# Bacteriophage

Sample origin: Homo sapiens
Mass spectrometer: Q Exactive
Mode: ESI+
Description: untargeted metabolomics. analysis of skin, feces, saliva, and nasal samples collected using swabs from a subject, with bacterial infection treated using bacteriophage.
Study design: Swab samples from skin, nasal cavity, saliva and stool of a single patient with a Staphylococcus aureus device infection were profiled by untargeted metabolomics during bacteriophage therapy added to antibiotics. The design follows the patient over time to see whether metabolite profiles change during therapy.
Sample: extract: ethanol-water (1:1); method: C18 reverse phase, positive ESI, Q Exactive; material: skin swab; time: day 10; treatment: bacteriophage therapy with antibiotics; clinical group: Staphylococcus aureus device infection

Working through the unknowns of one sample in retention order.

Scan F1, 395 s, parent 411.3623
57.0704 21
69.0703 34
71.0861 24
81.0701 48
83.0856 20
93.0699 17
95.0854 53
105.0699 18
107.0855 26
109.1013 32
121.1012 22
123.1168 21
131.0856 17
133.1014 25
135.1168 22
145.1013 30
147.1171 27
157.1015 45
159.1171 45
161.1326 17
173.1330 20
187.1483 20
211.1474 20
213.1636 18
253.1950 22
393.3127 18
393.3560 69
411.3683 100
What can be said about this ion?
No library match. Formula: undetermined. Fragments with one fitting formula: 173.1330 C13H17+, 161.1326 C12H17+, 159.1171 C12H15+, 157.1015 C12H13+, 147.1171 C11H15+, 145.1013 C11H13+, 135.1168 C10H15+, 133.1014 C10H13+, 131.0856 C10H11+, 123.1168 C9H15+, 121.1012 C9H13+, 109.1013 C8H13+, 107.0855 C8H11+, 105.0699 C8H9+, 95.0854 C7H11+, 93.0699 C7H9+, 83.0856 C6H11+, 81.0701 C6H9+, 71.0861 C5H11+, 69.0703 C5H9+, 57.0704 C4H9+.

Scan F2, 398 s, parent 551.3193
85.1015 5 C6H13+
89.0600 5 C4H9O2+
112.9299 4
123.0720 4
133.0864 4 C6H13O3+
152.9689 5
171.1158 4
449.2516 16 C23H38NaO7+
451.2703 8 C25H39O7+
477.2478 10 C24H38NaO8+ loss of C4H10O
551.3187 100 C28H48NaO9+ precursor
What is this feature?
Likely formula C28H48O9 ([M+Na]+, ion C28H48NaO9+). This ion alone may not settle the call.

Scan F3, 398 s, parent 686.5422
56.9997 3
57.0704 24 C4H9+
71.0859 22 C5H11+
73.0653 6 C4H9O+
85.1013 19 C6H13+
87.0442 9 C4H7O2+
89.0598 100 C4H9O2+
97.1011 8 C7H13+
117.0912 6 C6H13O2+
122.0606 4
133.0860 52 C6H13O3+
139.1016 4
177.1119 14 C8H17O4+
190.0122 4
267.7590 3
299.2947 4
337.9853 3
385.9155 4
395.9731 4
What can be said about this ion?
[M+NH4]+ of C35H72O11; a weak lead is CCCCCCCCCCCCCCCOCCOCCOCCOCCOCCOCCOCCOCCOCCOCCO or something close to it. Class: Organooxygen compounds.
Ranked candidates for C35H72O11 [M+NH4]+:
- CCCCCCCCCCCCCCCOCCOCCOCCOCCOCCOCCOCCOCCOCCOCCO (40%)
- other (60%)

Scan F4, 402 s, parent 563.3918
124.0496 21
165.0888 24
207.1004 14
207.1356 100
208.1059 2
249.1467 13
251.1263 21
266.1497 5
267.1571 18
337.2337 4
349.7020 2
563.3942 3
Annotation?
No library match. Formula: undetermined.

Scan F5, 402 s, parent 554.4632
57.0704 24 C4H9+
69.0704 3
71.0858 25 C5H11+
73.0651 4 C4H9O+
83.0857 5 C6H11+
85.1013 18 C6H13+
87.0443 4
89.0598 100
97.1011 5 C7H13+
99.1168 4
107.0704 4
111.1168 3
117.0909 4
133.0860 53
177.1120 17
221.1382 2
283.1759 2
299.2949 4 C19H39O2+
327.2021 7 C14H31O8+
343.3208 3
537.4370 3
Best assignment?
[M+NH4]+ of C29H60O8; a weak lead is CCCCCCCCCCCCCCCOCCOCCOCCOCCOCCOCCOCCO or something close to it. Class: Organooxygen compounds.
Ranked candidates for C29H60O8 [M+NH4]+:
- CCCCCCCCCCCCCCCOCCOCCOCCOCCOCCOCCOCCO (65%)
- other (35%)

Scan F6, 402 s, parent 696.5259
69.0703 2
83.0857 3
89.0598 18 C4H9O2+
95.0855 2
133.0860 11 C6H13O3+
309.2791 100 C20H37O2+
Identity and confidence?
[M+NH4]+ of C36H70O11; a weak lead is CCCCCCCCC=CCCCCCCCC(=O)OCCOCCOCCOCCOCCOCCOCCOCCOCCO or something close to it. Class: Fatty Acyls.
Ranked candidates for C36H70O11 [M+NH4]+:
- CCCCCCCCC=CCCCCCCCC(=O)OCCOCCOCCOCCOCCOCCOCCOCCOCCO (65%)
- other (35%)

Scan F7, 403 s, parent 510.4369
57.0704 23 C4H9+
69.0701 3
71.0859 29 C5H11+
73.0651 5 C4H9O+
83.0858 4
85.1013 17 C6H13+
87.0442 3
89.0598 100
97.1013 5 C7H13+
99.1168 3
104.1070 2
107.0705 3
117.0909 4
133.0860 46
177.1120 15
195.1232 3
239.1481 2
283.1753 12 C12H27O7+
299.2942 6
493.4101 8 C27H57O7+ loss of NH3
Identity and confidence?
[M+NH4]+ of C27H56O7; a weak lead is CCCCCCCCCCCCCCCOCCOCCOCCOCCOCCOCCO or something close to it. Class: Organooxygen compounds.
Ranked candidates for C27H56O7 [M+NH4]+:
- CCCCCCCCCCCCCCCOCCOCCOCCOCCOCCOCCO (64%)
- other (36%)

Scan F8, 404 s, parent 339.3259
55.0548 26 C4H7+
57.0704 100 C4H9+
67.0546 21 C5H7+
69.0702 71 C5H9+
71.0859 80 C5H11+
81.0701 59 C6H9+
83.0857 77 C6H11+
85.1013 56 C6H13+
93.0700 22 C7H9+
95.0856 71 C7H11+
97.0648 21 C6H9O+
97.1013 54 C7H13+
107.0857 28 C8H11+
109.1012 40 C8H13+
111.0803 20 C7H11O+
111.1169 22 C8H15+
121.1014 42 C9H13+
123.1167 23 C9H15+
125.0960 20 C8H13O+
135.1170 51 C10H15+
139.1121 26 C9H15O+
149.1325 31 C11H17+
153.1274 20 C10H17O+
163.1483 28 C12H19+
167.1430 17 C11H19O+
177.1637 16 C13H21+
303.3047 45 C22H39+ loss of 2 H2O
321.3155 18 C22H41O+ loss of H2O
What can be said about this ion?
[M+H-H2O]+ of C22H44O3; a weak lead is 8-hydroxydocosanoic acid, CCCCCCCCCCCCCCC(O)CCCCCCC(=O)O or something close to it. Class: Fatty Acyls.

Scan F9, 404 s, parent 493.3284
57.0705 12 C4H9+
63.9903 5
71.0858 16 C5H11+
83.0857 5 C6H11+
85.1011 11 C6H13+
89.0600 38
109.0089 4
133.0859 18
135.0820 4
196.1053 4
263.0502 5
433.3027 8
493.3283 100 C30H46NaO4+ precursor
Which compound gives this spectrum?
Tentative composition C30H46NaO4+. This scan alone may not settle the call.

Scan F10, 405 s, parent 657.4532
57.0340 11 C3H5O+
59.0497 100 C3H7O+
99.0807 7 C6H11O+
115.0759 12 C6H11O2+
117.0912 20 C6H13O2+
175.1327 8 C9H19O3+
233.1758 9 C12H25O4+
246.1544 6
374.7770 6
558.0653 7
611.9658 8
657.4559 38 C34H66NaO10+ precursor
Best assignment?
Tentative composition C34H66NaO10+. This ion alone may not settle the call.

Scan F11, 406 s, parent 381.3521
57.0704 21 C4H9+
67.0547 14 C5H7+
69.0702 20 C5H9+
71.0497 12
71.0860 15 C5H11+
81.0700 36 C6H9+
83.0857 22 C6H11+
93.0702 13 C7H9+
95.0854 32 C7H11+
97.1013 19 C7H13+
105.0701 38 C8H9+
109.1015 24 C8H13+
119.0856 11 C9H11+
121.1011 14 C9H13+
131.0859 16 C10H11+
133.1011 26 C10H13+
145.1011 25 C11H13+
147.1168 24 C11H15+
159.1170 51 C12H15+
161.1326 18 C12H17+
173.1329 20 C13H17+
187.1482 11 C14H19+
189.0062 12
199.1474 14 C15H19+
201.1640 17 C15H21+
213.1633 17 C16H21+
255.2115 14 C19H27+
381.3538 100 C28H45+ precursor
Identity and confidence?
Likely formula C28H48O2 ([M+H-2H2O]+, ion C28H45+). Class: Steroids and steroid derivatives.

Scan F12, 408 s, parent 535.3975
53.0684 6
56.9453 6
79.0616 6
164.1879 7
195.0995 16 C9H16NaO3+
214.0469 7
335.2198 31 C18H32NaO4+
438.4341 7
535.3990 100 C30H56NaO6+ precursor
What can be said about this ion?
Tentative composition C30H56NaO6+.

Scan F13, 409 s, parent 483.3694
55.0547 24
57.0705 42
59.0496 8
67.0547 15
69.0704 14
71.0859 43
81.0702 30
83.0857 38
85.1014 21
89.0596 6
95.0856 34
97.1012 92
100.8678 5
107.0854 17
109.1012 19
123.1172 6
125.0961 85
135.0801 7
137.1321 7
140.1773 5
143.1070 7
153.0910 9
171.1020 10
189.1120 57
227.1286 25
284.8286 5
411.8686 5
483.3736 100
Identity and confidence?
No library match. Ranked ion formulas (unconfirmed): C28H51O6+ (score 0.37, explains 94%). Fragments with one fitting formula: 171.1020 C9H15O3+, 143.1070 C8H15O2+, 137.1321 C10H17+, 135.0801 C9H11O+, 125.0961 C8H13O+, 123.1172 C9H15+, 109.1012 C8H13+, 107.0854 C8H11+, 97.1012 C7H13+, 95.0856 C7H11+, 89.0596 C4H9O2+, 85.1014 C6H13+, 83.0857 C6H11+, 81.0702 C6H9+, 71.0859 C5H11+, 69.0704 C5H9+, 67.0547 C5H7+, 59.0496 C3H7O+, 55.0547 C4H7+.

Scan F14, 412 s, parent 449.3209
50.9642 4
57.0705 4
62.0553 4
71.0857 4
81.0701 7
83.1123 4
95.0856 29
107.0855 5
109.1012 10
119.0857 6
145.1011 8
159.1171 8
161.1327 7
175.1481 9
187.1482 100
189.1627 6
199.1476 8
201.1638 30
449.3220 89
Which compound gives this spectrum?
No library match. Ranked ion formulas (unconfirmed): C34H41+ (score 0.71, explains 82%); C22H45N2O7+ (score 0.12, explains 82%). Assuming C34H41+: peaks explained: 201.1638 C15H21+, 199.1476 C15H19+, 187.1482 C14H19+, 175.1481 C13H19+, 161.1327 C12H17+, 159.1171 C12H15+, 145.1011 C11H13+, 119.0857 C9H11+, 109.1012 C8H13+, 107.0855 C8H11+, 95.0856 C7H11+, 81.0701 C6H9+, 71.0857 C5H11+.

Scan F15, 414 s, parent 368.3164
55.0548 3 C4H7+
57.0703 4 C4H9+
60.0450 20 C2H6NO+
67.0546 5 C5H7+
69.0702 10 C5H9+
81.0703 13 C6H9+
83.0858 13 C6H11+
93.0697 4 C7H9+
95.0855 12 C7H11+
97.1013 9 C7H13+
105.0701 4 C8H9+
109.1013 10 C8H13+
121.1014 6 C9H13+
123.1170 4 C9H15+
133.1011 6 C10H13+
135.1170 4 C10H15+
142.1593 8 C9H20N+
147.1167 5 C11H15+
154.1225 10 C9H16NO+
161.1324 5 C12H17+
200.1651 3 C11H22NO2+
245.2268 8
263.2365 10 C18H31O+
280.2642 35 C18H34NO+ loss of C4H8O2
322.2758 5
326.2669 4
326.3058 82 C20H40NO2+ loss of C2H2O
368.3161 100 C22H42NO3+ precursor
What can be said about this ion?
Tentative composition C22H42NO3+.

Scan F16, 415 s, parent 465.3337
57.0704 6 C4H9+
59.0497 10 C3H7O+
71.0859 8 C5H11+
81.0701 4 C6H9+
83.0858 4 C6H11+
87.0438 4 C4H7O2+
89.0597 16
111.0531 4
115.0754 5 C6H11O2+
133.0857 8
192.8583 4
273.3212 4
285.8623 4
447.3235 5 C29H44NaO2+ loss of H2O
465.3329 100 C29H46NaO3+ precursor
Which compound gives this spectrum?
Likely formula C29H46O3 ([M+Na]+, ion C29H46NaO3+). This ion alone may not settle the call.

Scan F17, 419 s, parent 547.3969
89.0250 6
108.0547 44
121.0627 9 C6H10NaO+
145.1419 5
149.0940 11 C8H14NaO+
165.8535 6
169.0830 7 C7H14NaO3+
191.1405 26 C11H20NaO+
193.9606 6
207.0994 10 C10H16NaO3+
221.1150 100 C11H18NaO3+
233.1515 10 C13H22NaO2+
235.1303 33 C12H20NaO3+
250.1534 16
251.1614 11 C13H24NaO3+
319.2248 19 C18H32NaO3+
337.2365 30 C20H33O4+
547.3969 7 C31H56NaO6+ precursor
Identity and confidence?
Tentative composition C31H56NaO6+. This ion alone may not settle the call.

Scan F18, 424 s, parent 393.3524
57.0705 17 C4H9+
67.0547 10 C5H7+
69.0703 23 C5H9+
71.0860 7 C5H11+
81.0703 43 C6H9+
83.0857 23 C6H11+
95.0855 33 C7H11+
97.1011 25 C7H13+
105.0701 9 C8H9+
107.0855 24 C8H11+
109.1013 21 C8H13+
121.1011 13 C9H13+
123.1168 18 C9H15+
133.1010 21 C10H13+
135.1170 10 C10H15+
145.1013 33 C11H13+
147.1171 22 C11H15+
157.1012 35 C12H13+
159.1170 32 C12H15+
161.1329 15 C12H17+
171.1168 12 C13H15+
173.1326 11 C13H17+
183.1176 13 C14H15+
185.1336 8 C14H17+
199.1478 9 C15H19+
253.1952 12 C19H25+
295.8063 8
393.3523 100 C29H45+ precursor
Identity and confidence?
Tentative composition C29H45+.

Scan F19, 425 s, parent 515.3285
57.0704 23 C4H9+
197.0360 9 C9H10O3P+
215.0462 6 C9H12O4P+
291.0483 4
291.0783 51 C15H16O4P+
347.1407 65 C19H24O4P+
403.2036 100 C23H32O4P+
404.2064 3
421.4918 3
459.2659 41 C27H40O4P+ loss of C4H8
515.3317 10 C31H48O4P+ precursor
What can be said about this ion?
Likely formula C31H47O4P ([M+H]+, ion C31H48O4P+).
